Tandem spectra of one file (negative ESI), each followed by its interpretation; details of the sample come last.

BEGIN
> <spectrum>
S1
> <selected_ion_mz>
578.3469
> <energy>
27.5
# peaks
59.014 (15) "C2H3O2-"
69.030 (2)
69.034 (2)
78.959 (6) "O3P-"
80.965 (2)
94.981 (1)
152.996 (1)
168.043 (1)
224.070 (1)
242.080 (2)
279.233 (100) "C18H31O2-"
280.237 (7)
504.310 (23) "C25H47NO7P- loss of C3H6O2"
505.312 (2)
END
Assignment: A weak lead: LPC 18:2, C26H50NO7P, [M+CH3COO]-.

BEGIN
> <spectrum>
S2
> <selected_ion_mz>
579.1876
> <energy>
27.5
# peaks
59.014 (10) "C2H3O2-"
61.988 (1)
121.030 (100) "C7H5O2-"
122.033 (3)
265.051 (1)
293.046 (2)
308.068 (1)
323.093 (1)
335.055 (1)
339.087 (1)
367.082 (5)
382.105 (2)
383.116 (4)
397.130 (6) "C22H21O7-"
457.150 (5) "C24H25O9-"
519.167 (9) "C29H27O9- loss of C2H4O2"
END
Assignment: Likely formula C31H32O11 ([M-H]-, ion C31H31O11-).
Structure candidates for C31H32O11 [M-H]-, most likely first: COc1cc2c(c(O)c1OC)-c1c(cc3c(c1OC)OCO3)C(OC(C)=O)C(C)C(C)(O)C2OC(=O)c1ccccc1: 0.10 | not listed: 0.90

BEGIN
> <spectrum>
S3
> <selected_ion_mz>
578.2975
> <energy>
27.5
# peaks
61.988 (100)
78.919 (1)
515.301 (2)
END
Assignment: Ion formula probably C30H44NO10-.

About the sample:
Source given for the study: Schisandra chinensis
Acquired on: Q Exactive
Study: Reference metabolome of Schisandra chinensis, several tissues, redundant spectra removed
